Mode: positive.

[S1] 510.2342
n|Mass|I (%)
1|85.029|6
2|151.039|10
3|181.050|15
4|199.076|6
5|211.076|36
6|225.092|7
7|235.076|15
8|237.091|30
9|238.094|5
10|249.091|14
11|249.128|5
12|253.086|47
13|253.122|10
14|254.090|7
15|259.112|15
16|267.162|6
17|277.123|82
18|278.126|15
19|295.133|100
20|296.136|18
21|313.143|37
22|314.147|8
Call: Ion C25H36NO10+, likely [M+NH4]+ of C25H32O10; structure open. (p = 1.00). Eluted at 121 s.
Peak formulas, by exact mass: m/z 85.029 C4H5O2+ | m/z 151.039 C8H7O3+ | m/z 181.050 C9H9O4+ | m/z 199.076 C13H11O2+ | m/z 211.076 C14H11O2+ | m/z 225.092 C15H13O2+ | m/z 235.076 C16H11O2+ | m/z 237.091 C16H13O2+ | m/z 249.091 C17H13O2+ | m/z 249.128 C18H17O+ | m/z 253.086 C16H13O3+ | m/z 253.122 C17H17O2+ | m/z 259.112 C19H15O+ | m/z 277.123 C19H17O2+ | m/z 313.143 C19H21O4+

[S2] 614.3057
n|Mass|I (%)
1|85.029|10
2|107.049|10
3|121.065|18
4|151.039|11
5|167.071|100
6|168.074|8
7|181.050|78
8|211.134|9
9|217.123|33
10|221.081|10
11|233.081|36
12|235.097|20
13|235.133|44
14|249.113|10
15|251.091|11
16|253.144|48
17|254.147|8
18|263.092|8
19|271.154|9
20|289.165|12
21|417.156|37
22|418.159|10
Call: Tentatively CC(CC=CCC(C)C(CC(=O)O)OC1OC(COC2OC(C)C(O)C(O)C2O)C(O)C(O)C1O)C(O)CC(=O)O or a related isomer (C26H44O15, [M+NH4]+). (p = 0.51). Eluted at 121 s.
Ranked candidates for C26H44O15 [M+NH4]+: CC(CC=CCC(C)C(CC(=O)O)OC1OC(COC2OC(C)C(O)C(O)C2O)C(O)C(O)C1O)C(O)CC(=O)O, p=0.12 | other, p=0.88
Peak formulas, by exact mass: m/z 85.029 C4H5O2+ | m/z 107.049 C7H7O+ | m/z 121.065 C8H9O+ | m/z 151.039 C8H7O3+ | m/z 167.071 C9H11O3+ | m/z 181.050 C9H9O4+ | m/z 211.134 C12H19O3+ | m/z 217.123 C14H17O2+ | m/z 221.081 C12H13O4+ | m/z 233.081 C13H13O4+ | m/z 235.097 C13H15O4+ | m/z 235.133 C14H19O3+ | m/z 249.113 C14H17O4+ | m/z 251.091 C13H15O5+ | m/z 253.144 C14H21O4+ | m/z 263.092 C14H15O5+ | m/z 271.154 C14H23O5+ | m/z 289.165 C14H25O6+

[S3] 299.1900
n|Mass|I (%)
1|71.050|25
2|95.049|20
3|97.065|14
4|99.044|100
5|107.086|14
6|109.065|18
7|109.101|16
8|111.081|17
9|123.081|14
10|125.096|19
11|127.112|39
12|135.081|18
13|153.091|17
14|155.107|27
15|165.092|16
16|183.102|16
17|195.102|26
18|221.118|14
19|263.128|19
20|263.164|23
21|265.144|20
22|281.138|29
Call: Fragments with one fitting formula: 109.101 C8H13+, 107.086 C8H11+. Eluted at 122 s.

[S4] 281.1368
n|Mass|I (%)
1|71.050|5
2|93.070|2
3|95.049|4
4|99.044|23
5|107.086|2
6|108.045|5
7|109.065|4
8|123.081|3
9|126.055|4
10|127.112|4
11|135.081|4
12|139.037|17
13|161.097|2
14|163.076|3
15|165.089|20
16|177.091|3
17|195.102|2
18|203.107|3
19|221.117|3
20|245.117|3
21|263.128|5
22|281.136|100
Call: Ion C13H22NaO5+, likely [M+Na]+ of C13H22O5; structure open. (p = 0.81). Eluted at 122 s.
Peak formulas, by exact mass: m/z 71.050 C4H7O+ | m/z 93.070 C7H9+ | m/z 95.049 C6H7O+ | m/z 99.044 C5H7O2+ | m/z 107.086 C8H11+ | m/z 109.065 C7H9O+ | m/z 127.112 C8H15O+ | m/z 139.037 C5H8NaO3+ | m/z 161.097 C11H13O+ | m/z 163.076 C10H11O2+ | m/z 165.089 C8H14NaO2+ | m/z 177.091 C11H13O2+ | m/z 195.102 C11H15O3+ loss of C2H7NaO2 | m/z 203.107 C13H15O2+ loss of H7NaO3 | m/z 221.117 C13H17O3+ loss of H5NaO2 | m/z 263.128 C13H20NaO4+ loss of H2O | m/z 281.136 precursor

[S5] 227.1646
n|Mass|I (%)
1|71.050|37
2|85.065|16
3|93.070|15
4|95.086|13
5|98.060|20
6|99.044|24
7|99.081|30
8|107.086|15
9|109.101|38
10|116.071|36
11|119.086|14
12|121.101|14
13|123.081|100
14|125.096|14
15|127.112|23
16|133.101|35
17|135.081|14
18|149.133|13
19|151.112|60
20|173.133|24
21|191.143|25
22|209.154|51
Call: Ion C13H23O3+, likely [M+H]+ of C13H22O3; structure open. (p = 0.87). Eluted at 122 s.
Ranked candidates for C13H22O3 [M+H]+: 6,6-dimethyl-2,5,10-undecanetrione, CC(=O)CCCC(C)(C)C(=O)CCC(C)=O, p=0.12 | other, p=0.88
Peak formulas, by exact mass: m/z 71.050 C4H7O+ | m/z 85.065 C5H9O+ | m/z 93.070 C7H9+ | m/z 95.086 C7H11+ | m/z 99.044 C5H7O2+ | m/z 99.081 C6H11O+ | m/z 107.086 C8H11+ | m/z 109.101 C8H13+ | m/z 119.086 C9H11+ | m/z 127.112 C8H15O+ | m/z 149.133 C11H17+ loss of C2H6O3 | m/z 151.112 C10H15O+ loss of C3H8O2 | m/z 173.133 C13H17+ loss of 3 H2O | m/z 191.143 C13H19O+ loss of 2 H2O | m/z 209.154 C13H21O2+ loss of H2O

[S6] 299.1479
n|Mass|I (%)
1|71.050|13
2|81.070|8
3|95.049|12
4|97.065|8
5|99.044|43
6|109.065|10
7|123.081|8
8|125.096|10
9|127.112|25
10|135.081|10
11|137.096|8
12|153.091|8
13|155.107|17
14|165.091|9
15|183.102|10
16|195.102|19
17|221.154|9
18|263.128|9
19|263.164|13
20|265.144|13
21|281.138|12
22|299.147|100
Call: Ion C15H23O6+, likely [M+H]+ of C15H22O6; structure open. (p = 0.75). Eluted at 123 s.
Peak formulas, by exact mass: m/z 71.050 C4H7O+ | m/z 81.070 C6H9+ | m/z 95.049 C6H7O+ | m/z 97.065 C6H9O+ | m/z 99.044 C5H7O2+ | m/z 109.065 C7H9O+ | m/z 127.112 C8H15O+ | m/z 137.096 C9H13O+ | m/z 153.091 C9H13O2+ | m/z 155.107 C9H15O2+ | m/z 165.091 C10H13O2+ | m/z 183.102 C10H15O3+ | m/z 195.102 C11H15O3+ | m/z 221.154 C14H21O2+ loss of CH2O4 | m/z 263.128 C15H19O4+ loss of 2 H2O | m/z 281.138 C15H21O5+ loss of H2O | m/z 299.147 precursor

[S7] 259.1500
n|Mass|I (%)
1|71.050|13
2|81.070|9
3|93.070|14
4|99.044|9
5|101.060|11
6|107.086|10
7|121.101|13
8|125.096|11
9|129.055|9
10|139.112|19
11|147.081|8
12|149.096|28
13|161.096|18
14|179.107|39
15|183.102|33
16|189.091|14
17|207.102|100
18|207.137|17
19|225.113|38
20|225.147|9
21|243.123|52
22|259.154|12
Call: Fragments with one fitting formula: 107.086 C8H11+, 93.070 C7H9+, 81.070 C6H9+. Eluted at 123 s.

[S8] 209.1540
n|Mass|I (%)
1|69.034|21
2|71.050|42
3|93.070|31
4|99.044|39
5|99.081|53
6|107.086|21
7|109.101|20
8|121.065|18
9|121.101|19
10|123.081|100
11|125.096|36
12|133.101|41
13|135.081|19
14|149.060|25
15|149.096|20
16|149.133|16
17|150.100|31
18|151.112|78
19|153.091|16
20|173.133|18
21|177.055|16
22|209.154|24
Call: Ion C13H21O2+, likely [M+H]+ of C13H20O2; structure open. (p = 0.79). Eluted at 123 s.
Ranked candidates for C13H20O2 [M+H]+: CC(=O)C=CC12OC1(C)CCCC2(C)C, p=0.13 | 3,5,5-trimethyl-4-(3-oxobutyl)cyclohex-2-en-1-one, CC(=O)CCC1C(C)=CC(=O)CC1(C)C, p=0.09 | other, p=0.78
Peak formulas, by exact mass: m/z 69.034 C4H5O+ | m/z 71.050 C4H7O+ | m/z 93.070 C7H9+ | m/z 99.044 C5H7O2+ | m/z 99.081 C6H11O+ | m/z 107.086 C8H11+ | m/z 109.101 C8H13+ | m/z 121.065 C8H9O+ loss of C5H12O | m/z 149.133 C11H17+ loss of C2H4O2 | m/z 151.112 C10H15O+ loss of C3H6O | m/z 153.091 C9H13O2+ loss of C4H8 | m/z 173.133 C13H17+ loss of 2 H2O | m/z 209.154 precursor

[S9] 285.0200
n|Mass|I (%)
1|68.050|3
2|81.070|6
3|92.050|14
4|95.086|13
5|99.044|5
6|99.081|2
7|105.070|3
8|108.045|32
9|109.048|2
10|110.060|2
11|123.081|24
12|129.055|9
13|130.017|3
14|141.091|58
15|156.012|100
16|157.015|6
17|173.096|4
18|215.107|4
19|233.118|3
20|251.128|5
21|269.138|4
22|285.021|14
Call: Tentatively Sulfachloropyridazine, Nc1ccc(S(=O)(=O)Nc2ccc(Cl)nn2)cc1 (C10H9ClN4O2S, [M+H]+). Class: Benzene and substituted derivatives. (p = 0.50). Eluted at 123 s.
Ranked candidates for C10H9ClN4O2S [M+H]+: Sulfachloropyridazine, Nc1ccc(S(=O)(=O)Nc2ccc(Cl)nn2)cc1, p=0.50 | Sulfaclozine, Nc1ccc(S(=O)(=O)Nc2cncc(Cl)n2)cc1, p=0.13 | other, p=0.37
Peak formulas, by exact mass: m/z 81.070 C6H9+ | m/z 92.050 C6H6N+ | m/z 99.044 C5H7O2+ | m/z 108.045 C6H6NO+ | m/z 156.012 C6H6NO2S+ | m/z 285.021 precursor

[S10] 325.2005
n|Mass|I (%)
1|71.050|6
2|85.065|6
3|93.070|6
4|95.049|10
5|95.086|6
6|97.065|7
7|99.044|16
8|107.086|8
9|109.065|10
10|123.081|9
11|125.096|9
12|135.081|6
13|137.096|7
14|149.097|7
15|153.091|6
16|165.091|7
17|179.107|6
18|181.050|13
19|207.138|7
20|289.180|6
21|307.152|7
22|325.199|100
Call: Ion C18H29O5+, likely [M+H]+ of C18H28O5; structure open. A better scan would help confirm this. (p = 0.78). Eluted at 125 s.
Peak formulas, by exact mass: m/z 71.050 C4H7O+ | m/z 85.065 C5H9O+ | m/z 93.070 C7H9+ | m/z 95.049 C6H7O+ | m/z 95.086 C7H11+ | m/z 97.065 C6H9O+ | m/z 99.044 C5H7O2+ | m/z 107.086 C8H11+ | m/z 109.065 C7H9O+ | m/z 137.096 C9H13O+ | m/z 153.091 C9H13O2+ | m/z 165.091 C10H13O2+ | m/z 179.107 C11H15O2+ | m/z 181.050 C9H9O4+ | m/z 207.138 C13H19O2+ | m/z 289.180 C18H25O3+ loss of 2 H2O | m/z 325.199 precursor

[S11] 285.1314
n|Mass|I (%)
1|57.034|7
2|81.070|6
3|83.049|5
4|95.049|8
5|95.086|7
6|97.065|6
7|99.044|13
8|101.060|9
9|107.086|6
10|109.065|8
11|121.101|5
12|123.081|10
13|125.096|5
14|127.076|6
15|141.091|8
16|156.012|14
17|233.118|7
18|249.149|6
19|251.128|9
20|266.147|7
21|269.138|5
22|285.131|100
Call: The ion is C14H21O6+. Another ion of the same compound would help confirm this. (p = 0.92). Eluted at 126 s.
Peak formulas, by exact mass: m/z 57.034 C3H5O+ | m/z 81.070 C6H9+ | m/z 83.049 C5H7O+ | m/z 95.049 C6H7O+ | m/z 95.086 C7H11+ | m/z 97.065 C6H9O+ | m/z 99.044 C5H7O2+ | m/z 101.060 C5H9O2+ | m/z 107.086 C8H11+ | m/z 109.065 C7H9O+ | m/z 127.076 C7H11O2+ | m/z 141.091 C8H13O2+ | m/z 285.131 precursor

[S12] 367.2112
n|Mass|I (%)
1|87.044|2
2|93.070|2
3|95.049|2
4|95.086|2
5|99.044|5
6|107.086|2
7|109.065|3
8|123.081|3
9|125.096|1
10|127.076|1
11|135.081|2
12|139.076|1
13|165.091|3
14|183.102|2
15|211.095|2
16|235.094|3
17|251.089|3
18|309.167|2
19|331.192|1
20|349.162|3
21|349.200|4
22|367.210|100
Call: Ion C18H32NaO6+, likely [M+Na]+ of C18H32O6; structure open. (p = 0.79). Eluted at 126 s.
Peak formulas, by exact mass: m/z 87.044 C4H7O2+ | m/z 93.070 C7H9+ | m/z 95.049 C6H7O+ | m/z 95.086 C7H11+ | m/z 99.044 C5H7O2+ | m/z 107.086 C8H11+ | m/z 109.065 C7H9O+ | m/z 127.076 C7H11O2+ | m/z 139.076 C8H11O2+ | m/z 165.091 C10H13O2+ | m/z 183.102 C10H15O3+ | m/z 211.095 C9H16NaO4+ | m/z 235.094 C11H16NaO4+ | m/z 251.089 C11H16NaO5+ | m/z 309.167 C15H26NaO5+ loss of C3H6O | m/z 349.200 C18H30NaO5+ loss of H2O | m/z 367.210 precursor

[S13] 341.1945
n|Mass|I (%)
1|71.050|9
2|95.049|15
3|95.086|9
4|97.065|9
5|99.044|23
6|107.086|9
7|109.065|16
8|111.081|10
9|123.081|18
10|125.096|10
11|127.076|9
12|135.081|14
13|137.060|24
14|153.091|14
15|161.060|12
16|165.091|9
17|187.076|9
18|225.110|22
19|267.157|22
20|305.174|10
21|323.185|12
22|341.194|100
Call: Precursor loses H2O to 323.185, 2 H2O to 305.174. Fragments with one fitting formula: 107.086 C8H11+, 95.086 C7H11+. Eluted at 126 s.

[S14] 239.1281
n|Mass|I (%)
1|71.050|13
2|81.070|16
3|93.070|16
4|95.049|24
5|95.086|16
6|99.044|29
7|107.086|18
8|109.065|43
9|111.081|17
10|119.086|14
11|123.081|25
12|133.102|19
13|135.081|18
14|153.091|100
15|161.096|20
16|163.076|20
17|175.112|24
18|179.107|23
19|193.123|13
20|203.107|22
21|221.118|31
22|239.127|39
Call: The ion is C13H19O4+. A better scan would help confirm this. (p = 0.98). Eluted at 127 s.
Peak formulas, by exact mass: m/z 71.050 C4H7O+ | m/z 81.070 C6H9+ | m/z 93.070 C7H9+ | m/z 95.049 C6H7O+ | m/z 95.086 C7H11+ | m/z 99.044 C5H7O2+ | m/z 107.086 C8H11+ | m/z 109.065 C7H9O+ | m/z 111.081 C7H11O+ | m/z 119.086 C9H11+ | m/z 153.091 C9H13O2+ loss of C4H6O2 | m/z 161.096 C11H13O+ loss of C2H6O3 | m/z 163.076 C10H11O2+ loss of C3H8O2 | m/z 175.112 C12H15O+ loss of CH2O2 + H2O | m/z 179.107 C11H15O2+ loss of C2H4O2 | m/z 193.123 C12H17O2+ loss of CH2O2 | m/z 203.107 C13H15O2+ loss of 2 H2O | m/z 221.118 C13H17O3+ loss of H2O | m/z 239.127 precursor

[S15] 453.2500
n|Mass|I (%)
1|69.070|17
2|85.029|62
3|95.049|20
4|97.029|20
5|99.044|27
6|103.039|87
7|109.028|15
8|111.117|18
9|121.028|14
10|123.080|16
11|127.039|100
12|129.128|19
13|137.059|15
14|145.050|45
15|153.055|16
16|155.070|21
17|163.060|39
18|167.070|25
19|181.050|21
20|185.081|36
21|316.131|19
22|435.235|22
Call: Fragments with one fitting formula: 111.117 C8H15+, 103.039 C4H7O3+, 85.029 C4H5O2+, 69.070 C5H9+. Formula candidates: C24H37O8+ (score 0.27, explains 96%). Eluted at 128 s.

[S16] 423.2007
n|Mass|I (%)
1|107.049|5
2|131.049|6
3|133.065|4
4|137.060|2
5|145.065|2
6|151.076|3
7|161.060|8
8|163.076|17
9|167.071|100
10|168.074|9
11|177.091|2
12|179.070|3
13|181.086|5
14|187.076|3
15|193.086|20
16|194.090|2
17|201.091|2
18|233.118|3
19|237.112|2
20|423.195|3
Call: Tentatively 5,5'-Dimethoxysecoisolariciresinol, COc1cc(CC(CO)C(CO)Cc2cc(OC)c(O)c(OC)c2)cc(OC)c1O (C22H30O8, [M+H]+). Class: Dibenzylbutane lignans. (p = 0.56). Eluted at 128 s.
Ranked candidates for C22H30O8 [M+H]+: 5,5'-Dimethoxysecoisolariciresinol, COc1cc(CC(CO)C(CO)Cc2cc(OC)c(O)c(OC)c2)cc(OC)c1O, p=0.56 | COc1cc(CC(O)C(O)CC(O)CCc2cc(OC)c(O)c(OC)c2)ccc1O, p=0.04 | other, p=0.40
Peak formulas, by exact mass: m/z 107.049 C7H7O+ | m/z 131.049 C9H7O+ | m/z 161.060 C10H9O2+ | m/z 163.076 C10H11O2+ | m/z 167.071 C9H11O3+ | m/z 181.086 C10H13O3+ | m/z 193.086 C11H13O3+

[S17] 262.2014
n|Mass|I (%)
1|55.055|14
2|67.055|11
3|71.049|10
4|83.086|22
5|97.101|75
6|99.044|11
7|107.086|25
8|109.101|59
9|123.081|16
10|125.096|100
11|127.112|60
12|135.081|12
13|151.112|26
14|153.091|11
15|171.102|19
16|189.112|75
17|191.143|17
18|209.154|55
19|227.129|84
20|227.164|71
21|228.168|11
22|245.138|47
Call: Tentative composition C13H28NO4+. (p = 0.55). Eluted at 129 s.
Peak formulas, by exact mass: m/z 55.055 C4H7+ | m/z 67.055 C5H7+ | m/z 71.049 C4H7O+ | m/z 83.086 C6H11+ | m/z 97.101 C7H13+ | m/z 99.044 C5H7O2+ | m/z 107.086 C8H11+ | m/z 109.101 C8H13+ | m/z 127.112 C8H15O+ | m/z 151.112 C10H15O+ | m/z 189.112 C9H17O4+ loss of C4H11N | m/z 191.143 C13H19O+ loss of H9NO3 | m/z 209.154 C13H21O2+ loss of 2 H2O + NH3 | m/z 227.164 C13H23O3+ loss of H2O + NH3

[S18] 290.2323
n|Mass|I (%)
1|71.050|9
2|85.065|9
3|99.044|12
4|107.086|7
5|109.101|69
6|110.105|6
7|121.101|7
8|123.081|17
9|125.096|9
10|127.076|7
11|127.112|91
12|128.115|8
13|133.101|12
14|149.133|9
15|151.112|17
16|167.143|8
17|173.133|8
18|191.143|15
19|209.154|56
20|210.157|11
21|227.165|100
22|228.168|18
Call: Ion C15H32NO4+, likely [M+NH4]+ of C15H28O4; structure open. (p = 0.85). Eluted at 129 s.
Peak formulas, by exact mass: m/z 71.050 C4H7O+ | m/z 85.065 C5H9O+ | m/z 99.044 C5H7O2+ | m/z 107.086 C8H11+ | m/z 109.101 C8H13+ | m/z 127.076 C7H11O2+ | m/z 127.112 C8H15O+ | m/z 149.133 C11H17+ | m/z 151.112 C10H15O+ | m/z 173.133 C13H17+ | m/z 191.143 C13H19O+ loss of C2H13NO3 | m/z 209.154 C13H21O2+ loss of C2H11NO2 | m/z 227.165 C13H23O3+ loss of C2H9NO

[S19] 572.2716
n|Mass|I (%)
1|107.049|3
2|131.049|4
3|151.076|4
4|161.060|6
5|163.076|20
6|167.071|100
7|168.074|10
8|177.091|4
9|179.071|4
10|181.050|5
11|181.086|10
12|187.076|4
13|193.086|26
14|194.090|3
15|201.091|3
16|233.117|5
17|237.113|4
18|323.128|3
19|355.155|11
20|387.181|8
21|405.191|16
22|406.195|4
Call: Tentatively Ssioriside, COc1cc(CC(CO)C(COC2OCC(O)C(O)C2O)Cc2cc(OC)c(O)c(OC)c2)cc(OC)c1O or a related isomer (C27H38O12, [M+NH4]+). Class: Lignan glycosides. (p = 0.69). Eluted at 129 s.
Ranked candidates for C27H38O12 [M+NH4]+: Ssioriside, COc1cc(CC(CO)C(COC2OCC(O)C(O)C2O)Cc2cc(OC)c(O)c(OC)c2)cc(OC)c1O, p=0.69 | other, p=0.31
Peak formulas, by exact mass: m/z 131.049 C9H7O+ | m/z 151.076 C9H11O2+ | m/z 161.060 C10H9O2+ | m/z 163.076 C10H11O2+ | m/z 167.071 C9H11O3+ | m/z 179.071 C10H11O3+ | m/z 181.050 C9H9O4+ | m/z 181.086 C10H13O3+ | m/z 193.086 C11H13O3+ | m/z 233.117 C14H17O3+ | m/z 237.113 C13H17O4+ | m/z 405.191 C22H29O7+

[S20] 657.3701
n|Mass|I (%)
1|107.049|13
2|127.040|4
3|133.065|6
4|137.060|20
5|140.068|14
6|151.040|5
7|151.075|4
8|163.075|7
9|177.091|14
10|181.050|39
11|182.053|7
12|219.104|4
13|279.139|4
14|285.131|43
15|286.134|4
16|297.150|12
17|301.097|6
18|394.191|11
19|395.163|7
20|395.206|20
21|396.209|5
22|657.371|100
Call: [M+Na]+ of C28H58O15, probably HO-PEG14-OH, OCCOCCOCCOCCOCCOCCOCCOCCOCCOCCOCCOCCOCCOCCO. A better scan would help confirm this. (p = 0.71). Eluted at 130 s.
Ranked candidates for C28H58O15 [M+Na]+: HO-PEG14-OH, OCCOCCOCCOCCOCCOCCOCCOCCOCCOCCOCCOCCOCCOCCO, p=0.71 | other, p=0.29
Peak formulas, by exact mass: m/z 107.049 C7H7O+ | m/z 127.040 C6H7O3+ | m/z 133.065 C9H9O+ | m/z 137.060 C8H9O2+ | m/z 151.040 C8H7O3+ | m/z 151.075 C9H11O2+ | m/z 163.075 C10H11O2+ | m/z 177.091 C11H13O2+ | m/z 181.050 C9H9O4+ | m/z 219.104 C13H15O3+ | m/z 279.139 C19H19O2+ | m/z 297.150 C19H21O3+ | m/z 657.371 precursor

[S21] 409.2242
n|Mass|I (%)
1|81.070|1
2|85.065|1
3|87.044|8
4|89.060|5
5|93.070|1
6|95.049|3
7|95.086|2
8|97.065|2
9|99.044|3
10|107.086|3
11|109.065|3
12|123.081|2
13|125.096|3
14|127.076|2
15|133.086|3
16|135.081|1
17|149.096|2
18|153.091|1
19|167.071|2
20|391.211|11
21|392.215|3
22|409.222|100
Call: Formula candidates: C22H33O7+ (score 0.64, explains 95%). If right, neutral C22H32O7, [M+H]+. If C22H33O7+: assigned ions: 391.211 C22H31O6+, 167.071 C9H11O3+, 153.091 C9H13O2+, 127.076 C7H11O2+, 109.065 C7H9O+, 107.086 C8H11+, 99.044 C5H7O2+, 97.065 C6H9O+, 95.086 C7H11+, 95.049 C6H7O+, 93.070 C7H9+, 89.060 C4H9O2+, 87.044 C4H7O2+, 85.065 C5H9O+, 81.070 C6H9+. Eluted at 130 s.

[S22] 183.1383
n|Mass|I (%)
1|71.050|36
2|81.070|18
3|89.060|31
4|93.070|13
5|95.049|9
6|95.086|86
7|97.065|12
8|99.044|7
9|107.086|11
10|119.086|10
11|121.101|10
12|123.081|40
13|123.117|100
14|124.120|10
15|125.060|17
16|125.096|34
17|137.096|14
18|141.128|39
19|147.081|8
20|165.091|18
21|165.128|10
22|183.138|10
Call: Ion C11H19O2+, likely [M+H]+ of C11H18O2; structure open. (p = 0.81). Eluted at 132 s.
Ranked candidates for C11H18O2 [M+H]+: 6-(3-hexenyl)tetrahydro-2H-pyran-2-one, CCC=CCCC1CCCC(=O)O1, p=0.11 | other, p=0.89
Peak formulas, by exact mass: m/z 71.050 C4H7O+ | m/z 81.070 C6H9+ | m/z 93.070 C7H9+ loss of C4H10O2 | m/z 95.049 C6H7O+ loss of C5H12O | m/z 95.086 C7H11+ loss of C4H8O2 | m/z 97.065 C6H9O+ loss of C5H10O | m/z 99.044 C5H7O2+ loss of C6H12 | m/z 107.086 C8H11+ loss of C3H8O2 | m/z 119.086 C9H11+ loss of C2H8O2 | m/z 123.117 C9H15+ loss of C2H4O2 | m/z 125.060 C7H9O2+ loss of C4H10 | m/z 137.096 C9H13O+ loss of C2H6O | m/z 141.128 C9H17O+ loss of C2H2O | m/z 165.128 C11H17O+ loss of H2O | m/z 183.138 precursor

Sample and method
Organism or sample type: Homo sapiens
Mass spectrometer: Q Exactive
Study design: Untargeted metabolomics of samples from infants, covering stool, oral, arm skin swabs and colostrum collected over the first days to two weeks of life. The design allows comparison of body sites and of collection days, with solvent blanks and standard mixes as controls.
Sample: extract: ethanol-water (9:1); material: arm skin swab; method: C18 reverse phase, positive ESI, Q Exactive; time: day 7
Repository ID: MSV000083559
